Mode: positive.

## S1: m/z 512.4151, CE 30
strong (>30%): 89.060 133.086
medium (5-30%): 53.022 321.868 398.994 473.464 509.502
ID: C26H58NO8+; most likely C26H54O8 as [M+NH4]+. No structure assigned. Elutes at 0.2 min.
Assigned peaks: 133.086 C6H13O3+; 89.060 C4H9O2+
Ranked candidates for C26H54O8 [M+NH4]+: Dodecylheptaglycol, CCCCCCCCCCCCOCCOCCOCCOCCOCCOCCOCCO, p=0.23; CCCCCCOCCOCCOCCOCCOCCOCCOCCOCCCCCC, p=0.14; CCCCCCCOCCOCCOCCOCCOCCOCCOCCOCCCCC, p=0.07; other, p=0.56

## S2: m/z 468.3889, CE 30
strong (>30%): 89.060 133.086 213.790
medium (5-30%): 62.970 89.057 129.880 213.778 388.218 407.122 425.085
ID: Tentative composition C24H54NO7+. Elutes at 0.2 min.
Ranked candidates for C24H50O7 [M+NH4]+: Hexaethylene glycol monododecyl ether, CCCCCCCCCCCCOCCOCCOCCOCCOCCOCCO, p=0.43; other, p=0.57

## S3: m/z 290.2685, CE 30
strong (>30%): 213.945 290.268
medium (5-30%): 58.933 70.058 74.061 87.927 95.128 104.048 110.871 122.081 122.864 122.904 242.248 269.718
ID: Tentative composition C16H36NO3+. A better scan would help confirm this. Elutes at 0.2 min.

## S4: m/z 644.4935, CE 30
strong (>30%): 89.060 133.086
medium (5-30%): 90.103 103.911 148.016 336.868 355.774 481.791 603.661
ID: Tentatively CCCCCCCCCCCCOCCOCCOCCOCCOCCOCCOCCOCCOCCOCCO or a related isomer (C32H66O11, [M+NH4]+). Likely class: Organooxygen compounds. Elutes at 0.2 min.
Assigned peaks: 133.086 C6H13O3+; 89.060 C4H9O2+
Ranked candidates for C32H66O11 [M+NH4]+: CCCCCCCCCCCCOCCOCCOCCOCCOCCOCCOCCOCCOCCOCCO, p=0.60; other, p=0.40

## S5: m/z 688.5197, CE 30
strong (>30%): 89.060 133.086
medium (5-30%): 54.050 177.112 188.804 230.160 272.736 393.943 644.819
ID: Tentatively CCCCCCCCCCCCOCCOCCOCCOCCOCCOCCOCCOCCOCCOCCOCCO or a related isomer (C34H70O12, [M+NH4]+). Likely class: Organooxygen compounds. Elutes at 0.2 min.
Assigned peaks: 177.112 C8H17O4+; 133.086 C6H13O3+; 89.060 C4H9O2+
Ranked candidates for C34H70O12 [M+NH4]+: CCCCCCCCCCCCOCCOCCOCCOCCOCCOCCOCCOCCOCCOCCOCCO, p=0.39; other, p=0.61

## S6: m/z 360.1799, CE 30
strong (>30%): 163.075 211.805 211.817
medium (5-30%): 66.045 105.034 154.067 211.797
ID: Tentative composition C20H26NO5+. This ion alone may not settle the call. Some main peaks are unassigned, so the spectrum may be mixed. Elutes at 0.2 min.

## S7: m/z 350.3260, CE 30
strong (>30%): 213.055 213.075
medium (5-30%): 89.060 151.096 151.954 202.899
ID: C19H44NO4+; most likely C19H40O4 as [M+NH4]+. No structure assigned. Some main peaks are unassigned, so the spectrum may be mixed. Elutes at 0.2 min.

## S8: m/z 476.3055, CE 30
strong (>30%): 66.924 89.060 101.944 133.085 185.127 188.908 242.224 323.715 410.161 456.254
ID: [M+NH4]+ of C20H42O11, probably decaethylene glycol, OCCOCCOCCOCCOCCOCCOCCOCCOCCOCCO. Some main peaks are unassigned, so the spectrum may be mixed. Elutes at 0.2 min.

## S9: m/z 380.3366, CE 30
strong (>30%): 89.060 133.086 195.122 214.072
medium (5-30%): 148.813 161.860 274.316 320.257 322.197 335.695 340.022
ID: Tentative composition C20H46NO5+. Some main peaks are unassigned, so the spectrum may be mixed. Elutes at 0.2 min.

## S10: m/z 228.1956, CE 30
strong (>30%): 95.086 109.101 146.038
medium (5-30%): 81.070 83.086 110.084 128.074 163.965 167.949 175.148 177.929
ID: Composition C13H26NO2+; not identified further. The spectrum may be mixed. Elutes at 0.2 min.

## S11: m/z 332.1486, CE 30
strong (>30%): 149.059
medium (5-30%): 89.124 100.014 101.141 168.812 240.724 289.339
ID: Tentative composition C18H22NO5+. The spectrum may be mixed. Elutes at 0.2 min.
Assigned peaks: 149.059 C9H9O2+

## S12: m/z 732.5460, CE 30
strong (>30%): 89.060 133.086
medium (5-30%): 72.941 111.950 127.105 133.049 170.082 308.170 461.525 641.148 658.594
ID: C36H78NO13+; most likely C36H74O13 as [M+NH4]+. No structure assigned. Elutes at 0.3 min.
Assigned peaks: 133.086 C6H13O3+; 133.049 C5H9O4+; 89.060 C4H9O2+
Ranked candidates for C36H74O13 [M+NH4]+: CCCCCCCCCCCCOCCOCCOCCOCCOCCOCCOCCOCCOCCOCCOCCOCCO, p=0.39; CCCCCCOCCOCCOCCOCCOCCOCCOCCOCCOCCOCCOCCOCCOCCCCCC, p=0.03; CCCCCCCOCCOCCOCCOCCOCCOCCOCCOCCOCCOCCOCCOCCOCCCCC, p=0.03; other, p=0.55

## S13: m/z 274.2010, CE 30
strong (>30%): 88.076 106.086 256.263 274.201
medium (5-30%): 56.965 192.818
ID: Tentative composition C14H28NO4+. The call may need more than this one scan. The spectrum may be mixed. Elutes at 0.3 min.

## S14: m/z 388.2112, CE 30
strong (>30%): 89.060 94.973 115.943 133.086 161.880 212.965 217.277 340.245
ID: Tentative composition C22H30NO5+. Some main peaks are unassigned, so the spectrum may be mixed. Elutes at 0.3 min.

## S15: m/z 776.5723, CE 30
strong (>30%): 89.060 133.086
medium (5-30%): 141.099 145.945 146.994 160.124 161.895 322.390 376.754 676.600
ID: Low-mass fragments fit 133.086 C6H13O3+, 89.060 C4H9O2+. Commonly read as 133.086 (polyethylene glycol unit), 89.060 (polyethylene glycol unit), though other structures fit. Elutes at 0.3 min.

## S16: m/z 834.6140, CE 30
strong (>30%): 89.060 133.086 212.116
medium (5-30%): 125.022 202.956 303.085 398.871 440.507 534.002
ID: Low-mass fragments fit 133.086 C6H13O3+, 89.060 C4H9O2+. Commonly read as 133.086 (polyethylene glycol unit), 89.060 (polyethylene glycol unit), though other structures fit. Elutes at 0.3 min.

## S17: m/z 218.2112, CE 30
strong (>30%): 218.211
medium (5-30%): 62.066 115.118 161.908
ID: Tentative composition C12H28NO2+. A better scan would help confirm this. Elutes at 0.3 min.

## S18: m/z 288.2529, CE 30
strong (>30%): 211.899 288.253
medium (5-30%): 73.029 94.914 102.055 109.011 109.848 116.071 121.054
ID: Tentative composition C16H34NO3+. Some main peaks are unassigned, so the spectrum may be mixed. Elutes at 0.3 min.

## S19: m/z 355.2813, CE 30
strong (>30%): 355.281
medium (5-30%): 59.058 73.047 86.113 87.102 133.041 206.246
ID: Tentative composition C19H40NaO4+. This ion alone may not settle the call. Elutes at 0.3 min.

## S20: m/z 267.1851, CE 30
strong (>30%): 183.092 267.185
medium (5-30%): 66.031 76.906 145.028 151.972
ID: Tentative composition C18H23N2+. The spectrum may be mixed. Elutes at 0.3 min.

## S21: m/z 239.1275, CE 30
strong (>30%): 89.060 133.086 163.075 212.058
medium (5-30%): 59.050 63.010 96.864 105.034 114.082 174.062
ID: Tentative composition C13H19O4+. The spectrum may be mixed. Elutes at 0.3 min.
Assigned peaks: 163.075 C10H11O2+; 133.086 C6H13O3+; 105.034 C7H5O+; 89.060 C4H9O2+; 59.050 C3H7O+

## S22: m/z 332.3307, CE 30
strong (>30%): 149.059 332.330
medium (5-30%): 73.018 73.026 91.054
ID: Tentative composition C23H42N+. Some main peaks are unassigned, so the spectrum may be mixed. The spectrum may be mixed. Elutes at 0.3 min.

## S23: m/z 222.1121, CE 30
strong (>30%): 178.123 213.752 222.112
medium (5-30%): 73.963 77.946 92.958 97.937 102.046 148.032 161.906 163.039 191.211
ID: Precursor loses CO2 to 178.123, C3H9N to 163.039. Elutes at 0.3 min.

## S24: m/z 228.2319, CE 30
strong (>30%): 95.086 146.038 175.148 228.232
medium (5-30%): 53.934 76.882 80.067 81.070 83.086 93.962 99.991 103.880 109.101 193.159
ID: Tentative composition C14H30NO+. Some main peaks are unassigned, so the spectrum may be mixed. The spectrum may be mixed. Elutes at 0.3 min.

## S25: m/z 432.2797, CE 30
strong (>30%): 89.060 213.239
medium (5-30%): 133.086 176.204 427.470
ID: Tentative composition C18H42NO10+. Some main peaks are unassigned, so the spectrum may be mixed. Elutes at 0.3 min.

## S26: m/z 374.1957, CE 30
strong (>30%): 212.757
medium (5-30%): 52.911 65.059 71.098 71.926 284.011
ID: Tentative composition C21H28NO5+. Some main peaks are unassigned, so the spectrum may be mixed. Elutes at 0.3 min.

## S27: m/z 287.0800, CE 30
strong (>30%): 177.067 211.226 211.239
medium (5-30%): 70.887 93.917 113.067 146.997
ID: Tentative composition C9H21O6P2+. A better scan would help confirm this. Some main peaks are unassigned, so the spectrum may be mixed. Elutes at 0.3 min.

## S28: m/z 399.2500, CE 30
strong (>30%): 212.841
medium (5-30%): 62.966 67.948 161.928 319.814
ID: Tentative composition C18H40O7P+. Some main peaks are unassigned, so the spectrum may be mixed. Elutes at 0.3 min.

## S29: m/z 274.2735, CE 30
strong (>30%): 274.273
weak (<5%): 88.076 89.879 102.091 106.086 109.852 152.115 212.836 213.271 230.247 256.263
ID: Composition C16H36NO2+; not identified further. Elutes at 0.4 min.

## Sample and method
Instrument: Thermo Q Exactive HF-X Orbitrap
Sample metadata: run type: pooled QC; method: reversed phase C30, polarity switching; material: Blood (plasma); sec fraction: QC Pool; chromatography: Reversed phase; Thermo Accucore C30 (150 x 2.1 mm, 2.6 µm); sample source: Plasma VLDL Fraction
Data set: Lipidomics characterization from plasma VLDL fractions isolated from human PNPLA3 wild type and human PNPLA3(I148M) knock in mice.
